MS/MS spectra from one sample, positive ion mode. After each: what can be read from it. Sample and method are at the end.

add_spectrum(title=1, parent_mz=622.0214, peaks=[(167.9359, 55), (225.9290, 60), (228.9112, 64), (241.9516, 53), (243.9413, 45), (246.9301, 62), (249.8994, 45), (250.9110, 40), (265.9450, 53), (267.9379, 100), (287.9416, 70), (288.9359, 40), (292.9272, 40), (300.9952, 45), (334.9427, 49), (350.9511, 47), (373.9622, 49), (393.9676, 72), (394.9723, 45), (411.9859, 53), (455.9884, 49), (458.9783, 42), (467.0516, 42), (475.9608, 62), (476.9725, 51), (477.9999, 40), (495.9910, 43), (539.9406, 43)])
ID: Neutral losses: C6H10O4 to 475.9608. No formula scored well. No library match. Eluted at 2.2 min.

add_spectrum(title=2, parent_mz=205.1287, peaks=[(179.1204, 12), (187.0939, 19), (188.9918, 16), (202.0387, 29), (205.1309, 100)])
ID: Ion formula probably C10H18N2NaO+. A better scan would help confirm this. Eluted at 3.2 min.

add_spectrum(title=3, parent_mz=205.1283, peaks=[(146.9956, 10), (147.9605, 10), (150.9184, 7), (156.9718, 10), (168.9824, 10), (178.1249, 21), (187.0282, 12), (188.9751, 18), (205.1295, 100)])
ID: Ion formula probably C10H18N2NaO+. A better scan would help confirm this. Eluted at 3.3 min.

add_spectrum(title=4, parent_mz=311.0771, peaks=[(92.0475, 5), (108.0436, 25, "C6H6NO+"), (155.0717, 9, "C8H11O3+"), (156.0192, 37), (156.0503, 10), (156.0755, 17, "C6H10N3O2+"), (157.0570, 9), (159.0122, 14, "C6H7O3S+"), (173.0349, 10), (173.0571, 10, "C6H9N2O4+"), (186.0685, 7), (195.0686, 9), (200.1664, 14), (218.0244, 16, "C6H8N3O4S+ (loss of C6H7N)"), (225.0380, 8), (229.0590, 11, "C12H9N2O3+ (loss of H6N2OS)"), (245.0831, 9), (245.1032, 11, "C12H13N4O2+ (loss of H2O2S)"), (246.0829, 7), (251.1667, 10), (277.9926, 9), (293.1864, 9), (295.1846, 11), (309.0995, 11), (309.1358, 19), (309.1730, 10), (309.2010, 9), (311.0782, 100, "C12H15N4O4S+ (precursor)")])
ID: Tentatively Sulfadimethoxine, COc1cc(NS(=O)(=O)c2ccc(N)cc2)nc(OC)n1 (C12H14N4O4S, [M+H]+). Class: Benzene and substituted derivatives. A better scan would help confirm this. Confidence 0.53. Eluted at 3.4 min.
Ranked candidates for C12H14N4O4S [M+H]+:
Sulfadimethoxine, COc1cc(NS(=O)(=O)c2ccc(N)cc2)nc(OC)n1 53%
sulphamoprine, COc1cc(OC)nc(NS(=O)(=O)c2ccc(N)cc2)n1 15%
Sulfadoxine, COc1ncnc(NS(=O)(=O)c2ccc(N)cc2)c1OC 9%
other 23%

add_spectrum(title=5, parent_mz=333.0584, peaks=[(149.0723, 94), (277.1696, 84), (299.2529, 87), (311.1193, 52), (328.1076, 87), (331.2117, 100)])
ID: Composition C12H14N4NaO4S+; not identified further. This ion alone may not settle the call. Eluted at 3.4 min.

add_spectrum(title=6, parent_mz=311.0767, peaks=[(92.0474, 6), (108.0443, 14, "C6H6NO+"), (127.0565, 5, "C7H11S+"), (140.0677, 4), (156.0116, 11, "C6H6NO2S+"), (156.0764, 16, "C6H10N3O2+"), (156.1075, 6), (157.0126, 5), (157.0802, 8), (158.0142, 4), (173.0584, 3), (191.0672, 3), (218.0248, 8), (219.0348, 4, "C9H7N4OS+ (loss of C3H8O3)"), (230.0455, 5), (230.0757, 3), (236.0344, 5), (245.1035, 9, "C12H13N4O2+ (loss of H2O2S)"), (266.9836, 4), (268.9559, 5), (270.0871, 4), (273.0078, 4), (274.0981, 3), (293.0703, 4, "C12H13N4O3S+ (loss of H2O)"), (303.7343, 3), (309.1329, 11), (309.2010, 3), (311.0802, 100, "C12H15N4O4S+ (precursor)")])
ID: Tentatively Sulfadimethoxine, COc1cc(NS(=O)(=O)c2ccc(N)cc2)nc(OC)n1 (C12H14N4O4S, [M+H]+). A better scan would help confirm this. Confidence 0.51. Eluted at 3.4 min.
Ranked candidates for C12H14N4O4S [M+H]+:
Sulfadimethoxine, COc1cc(NS(=O)(=O)c2ccc(N)cc2)nc(OC)n1 51%
Sulfadoxine, COc1ncnc(NS(=O)(=O)c2ccc(N)cc2)c1OC 13%
sulphamoprine, COc1cc(OC)nc(NS(=O)(=O)c2ccc(N)cc2)n1 10%
other 26%

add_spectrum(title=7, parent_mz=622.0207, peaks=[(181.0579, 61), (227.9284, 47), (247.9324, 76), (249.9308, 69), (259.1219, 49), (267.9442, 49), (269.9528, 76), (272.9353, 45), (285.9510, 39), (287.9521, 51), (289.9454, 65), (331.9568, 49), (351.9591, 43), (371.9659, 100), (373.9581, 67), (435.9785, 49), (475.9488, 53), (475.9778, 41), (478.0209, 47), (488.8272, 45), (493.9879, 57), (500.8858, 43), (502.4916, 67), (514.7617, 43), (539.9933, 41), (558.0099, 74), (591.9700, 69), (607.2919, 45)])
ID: Neutral losses: CH2O2 + H2O to 558.0099. No formula scored well. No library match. Eluted at 4.2 min.

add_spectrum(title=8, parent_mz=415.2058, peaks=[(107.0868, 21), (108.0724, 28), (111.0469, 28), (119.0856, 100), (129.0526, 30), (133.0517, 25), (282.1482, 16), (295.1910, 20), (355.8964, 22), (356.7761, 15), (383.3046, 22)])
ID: Ion formula probably C24H31O6+. A better scan would help confirm this. Eluted at 5.2 min.

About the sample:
Instrument: maXis
Study design: Healthy volunteers wore silver-threaded (X-Static) and non-silver T-shirts in alternating phases over about 11 weeks. Skin swabs from armpits, chest and back, plus shirt swabs, were profiled by LC-MS/MS to see how silver clothing changes skin chemistry and microbiome.
Method: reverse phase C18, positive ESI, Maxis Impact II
Run type: blank
Dataset: Lululemon clothes study
Accession: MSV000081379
